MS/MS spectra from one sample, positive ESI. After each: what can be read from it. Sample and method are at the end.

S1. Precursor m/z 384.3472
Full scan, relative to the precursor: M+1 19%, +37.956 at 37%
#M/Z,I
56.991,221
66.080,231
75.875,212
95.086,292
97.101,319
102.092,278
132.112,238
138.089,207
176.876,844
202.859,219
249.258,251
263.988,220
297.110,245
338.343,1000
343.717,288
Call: Ion formula C23H46NO3+; adduct and structure open. Much of the strong signal is not assigned to this ion. RT 19.7 min. Collision energy 35.

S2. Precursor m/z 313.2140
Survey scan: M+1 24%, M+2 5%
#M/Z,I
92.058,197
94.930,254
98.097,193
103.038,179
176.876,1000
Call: Ion formula C16H34KO3+; adduct and structure open. Another ion of the same compound would help confirm this. Much of the strong signal is not assigned to this ion. RT 19.8 min. Collision energy 35.

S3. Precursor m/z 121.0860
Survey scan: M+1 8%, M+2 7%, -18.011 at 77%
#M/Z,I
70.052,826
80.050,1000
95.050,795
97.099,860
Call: Best ion formula, uncertain: C5H13O3+. Much of the strong signal is not assigned to this ion. RT 19.8 min. Collision energy 35.

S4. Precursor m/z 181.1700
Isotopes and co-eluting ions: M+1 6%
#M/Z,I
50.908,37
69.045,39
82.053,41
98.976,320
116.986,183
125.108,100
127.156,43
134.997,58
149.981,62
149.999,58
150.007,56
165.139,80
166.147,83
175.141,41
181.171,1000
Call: Mass differences fit C4H8 to 125.108. RT 19.8 min. Collision energy 35.

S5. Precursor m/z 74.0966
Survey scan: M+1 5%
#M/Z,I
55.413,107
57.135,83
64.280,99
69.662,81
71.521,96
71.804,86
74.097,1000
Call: Ion formula C4H12N+; adduct and structure open. A better scan would help confirm this. RT 19.8 min. Collision energy 35.

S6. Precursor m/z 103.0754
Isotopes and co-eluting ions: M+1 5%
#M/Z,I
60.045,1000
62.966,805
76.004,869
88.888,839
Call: Ion C5H11O2+, likely [M+H]+ of C5H10O2; structure open. Much of the strong signal is not assigned to this ion. RT 19.8 min. Collision energy 35.

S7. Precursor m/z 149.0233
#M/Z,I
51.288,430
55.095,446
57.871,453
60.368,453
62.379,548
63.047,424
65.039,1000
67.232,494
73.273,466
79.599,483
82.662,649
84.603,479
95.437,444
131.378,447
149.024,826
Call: Ion formula C8H5O3+; adduct and structure open. A better scan would help confirm this. Much of the strong signal is not assigned to this ion. RT 19.8 min. Collision energy 35.

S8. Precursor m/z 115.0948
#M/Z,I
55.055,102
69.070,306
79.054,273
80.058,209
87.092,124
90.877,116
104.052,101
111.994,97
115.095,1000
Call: Ion formula C6H12NO+; adduct and structure open. The selected precursor is its M+1 isotope peak. Confidence 0.98. The spectrum may be mixed. RT 19.9 min. Collision energy 35.

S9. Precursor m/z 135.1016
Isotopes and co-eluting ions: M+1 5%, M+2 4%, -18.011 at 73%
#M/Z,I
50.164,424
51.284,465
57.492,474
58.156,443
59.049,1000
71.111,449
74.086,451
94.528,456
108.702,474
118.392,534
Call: Ion formula C6H15O3+; adduct and structure open. A better scan would help confirm this. Much of the strong signal is not assigned to this ion. RT 19.9 min. Collision energy 35.

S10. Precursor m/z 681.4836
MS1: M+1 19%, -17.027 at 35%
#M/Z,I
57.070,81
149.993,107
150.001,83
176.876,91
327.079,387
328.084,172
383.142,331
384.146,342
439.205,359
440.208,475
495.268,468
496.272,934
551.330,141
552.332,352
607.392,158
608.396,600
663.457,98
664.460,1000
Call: Ion formula C42H67NO4P+; adduct and structure open. The selected precursor is its M+1 isotope peak. RT 19.9 min. Collision energy 35.

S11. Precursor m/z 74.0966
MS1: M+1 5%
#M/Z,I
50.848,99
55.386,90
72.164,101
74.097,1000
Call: Ion formula C4H12N+; adduct and structure open. A better scan would help confirm this. RT 19.9 min. Collision energy 35.

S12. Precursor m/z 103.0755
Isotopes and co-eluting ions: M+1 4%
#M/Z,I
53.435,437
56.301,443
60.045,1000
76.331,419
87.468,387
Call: Ion formula C5H11O2+; adduct and structure open. A better scan would help confirm this. Much of the strong signal is not assigned to this ion. RT 19.9 min. Collision energy 35.

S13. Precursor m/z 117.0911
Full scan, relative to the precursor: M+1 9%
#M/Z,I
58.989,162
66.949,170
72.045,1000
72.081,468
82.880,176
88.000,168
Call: Best ion formula, uncertain: C6H13O2+. Much of the strong signal is not assigned to this ion. RT 19.9 min. Collision energy 35.

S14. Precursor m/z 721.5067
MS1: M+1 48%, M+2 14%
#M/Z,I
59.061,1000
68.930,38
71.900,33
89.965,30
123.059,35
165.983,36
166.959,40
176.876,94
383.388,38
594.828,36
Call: Best ion formula, uncertain: C44H70N2O4P+. Another ion of the same compound would help confirm this. Confidence 0.69. RT 19.9 min. Collision energy 35.
Annotated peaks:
  m/z 59.061 C2H7N2+

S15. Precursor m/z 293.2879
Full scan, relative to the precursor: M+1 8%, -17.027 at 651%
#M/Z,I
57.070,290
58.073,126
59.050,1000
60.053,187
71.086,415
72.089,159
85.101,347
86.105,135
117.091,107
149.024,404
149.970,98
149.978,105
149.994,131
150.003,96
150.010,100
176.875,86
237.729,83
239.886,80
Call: Ion C16H38NO3+, likely [M+NH4]+ of C16H34O3; structure open. The selected precursor is its M+1 isotope peak. Confidence 0.89. RT 19.9 min. Collision energy 35.

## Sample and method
Organism or sample type: Vibrio cholerae
Mass spectrometer: Thermo Fusion Orbitrap
Study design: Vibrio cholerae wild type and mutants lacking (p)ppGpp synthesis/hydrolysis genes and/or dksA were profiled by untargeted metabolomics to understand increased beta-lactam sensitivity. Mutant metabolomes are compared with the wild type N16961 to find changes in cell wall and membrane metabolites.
Strain: N16961 background
Material: bacterial cells
Method: hilic pos
Run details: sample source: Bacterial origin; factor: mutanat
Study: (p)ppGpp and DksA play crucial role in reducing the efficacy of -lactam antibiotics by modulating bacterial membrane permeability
